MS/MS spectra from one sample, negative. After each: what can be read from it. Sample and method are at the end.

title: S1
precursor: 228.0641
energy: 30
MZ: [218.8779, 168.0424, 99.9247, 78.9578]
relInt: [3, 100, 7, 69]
label: [null, "C4H11NO4P- from *[N+](C)(C)CCOP(=O)([O-])O", null, "O3P- metaphosphate"]
Interpretation: [M+HCOO]- of C5H14NO4P, probably Phosphocholine, C[N+](C)(C)CCOP(=O)([O-])O. Eluted at 9.6 min.
Ranked candidates: Phosphocholine, C[N+](C)(C)CCOP(=O)([O-])O as [M+HCOO]- (0.88) | Demanyl phosphate, CN(C)CCOP(=O)(O)O as [M+CH3COO]- (0.03) | other (0.09)

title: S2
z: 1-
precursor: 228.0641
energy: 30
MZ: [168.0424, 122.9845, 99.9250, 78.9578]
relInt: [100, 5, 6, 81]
label: ["C4H11NO4P- from *[N+](C)(C)CCOP(=O)([O-])O", "C2H4O4P- loss of C4H11NO2", null, "O3P- metaphosphate"]
Interpretation: [M+HCOO]- of C5H14NO4P, probably Phosphocholine, C[N+](C)(C)CCOP(=O)([O-])O. Eluted at 9.5 min.
Ranked candidates: Phosphocholine, C[N+](C)(C)CCOP(=O)([O-])O as [M+HCOO]- (0.88) | Demanyl phosphate, CN(C)CCOP(=O)(O)O as [M+CH3COO]- (0.03) | other (0.09)

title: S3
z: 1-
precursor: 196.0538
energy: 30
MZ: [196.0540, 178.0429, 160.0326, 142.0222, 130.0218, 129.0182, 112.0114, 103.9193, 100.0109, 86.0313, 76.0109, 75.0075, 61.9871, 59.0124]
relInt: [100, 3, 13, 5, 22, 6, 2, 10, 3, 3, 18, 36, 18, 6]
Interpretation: Composition C6H11O7-; not identified further. The selected precursor is its M+1 isotope peak. Eluted at 9.6 min.

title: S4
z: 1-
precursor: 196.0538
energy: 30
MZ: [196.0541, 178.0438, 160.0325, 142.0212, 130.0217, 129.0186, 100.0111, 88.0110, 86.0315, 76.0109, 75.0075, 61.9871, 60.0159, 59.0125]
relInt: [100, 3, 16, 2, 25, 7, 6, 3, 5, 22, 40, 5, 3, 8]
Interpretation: Composition C6H11O7-; not identified further. The selected precursor is its M+1 isotope peak. Eluted at 9.5 min.

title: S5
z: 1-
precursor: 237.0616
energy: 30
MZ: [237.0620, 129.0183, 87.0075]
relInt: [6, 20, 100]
label: ["precursor", "C5H5O4- loss of C3H8O4", "C3H3O3- loss of C5H10O5"]
Interpretation: [M-H]- of C8H14O8; best candidate, uncertain: O=C(O)C(=O)CC(O)C(O)C(O)C(O)CO. Eluted at 9.6 min.
Ranked candidates for C8H14O8 [M-H]-: O=C(O)C(=O)CC(O)C(O)C(O)C(O)CO (0.52) | 3-Deoxy-manno-oct-2-ulosonic acid, O=C(O)C1(O)CC(O)C(O)C(C(O)CO)O1 (0.26) | other (0.22)

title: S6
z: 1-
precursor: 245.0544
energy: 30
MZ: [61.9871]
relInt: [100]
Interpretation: Formula candidates: C5H14N2O7P-, score 0.16; C7H9N4O6-, score 0.13. Eluted at 9.5 min.

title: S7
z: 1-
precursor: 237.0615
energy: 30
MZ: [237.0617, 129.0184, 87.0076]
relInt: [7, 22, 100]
label: ["precursor", "C5H5O4- loss of C3H8O4", "C3H3O3- loss of C5H10O5"]
Interpretation: [M-H]- of C8H14O8; best candidate, uncertain: O=C(O)C(=O)CC(O)C(O)C(O)C(O)CO. Eluted at 9.5 min.
Ranked candidates for C8H14O8 [M-H]-: O=C(O)C(=O)CC(O)C(O)C(O)C(O)CO (0.52) | 3-Deoxy-manno-oct-2-ulosonic acid, O=C(O)C1(O)CC(O)C(O)C(C(O)CO)O1 (0.26) | other (0.22)

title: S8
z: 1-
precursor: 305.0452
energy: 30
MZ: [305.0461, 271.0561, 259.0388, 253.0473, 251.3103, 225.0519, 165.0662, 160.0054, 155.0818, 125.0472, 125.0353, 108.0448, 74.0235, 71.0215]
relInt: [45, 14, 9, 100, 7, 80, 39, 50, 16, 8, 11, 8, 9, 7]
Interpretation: Tentative composition C10H13N2O7S-. Eluted at 9.6 min.

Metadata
Source: Arabidopsis thaliana
Mass spectrometer: Thermo Q Exactive HF hybrid Orbitrap
Method: HILIC amide, negative mode
Material: plant tissue
Data set: Arabidopsis Nit1 knockout metabolomics
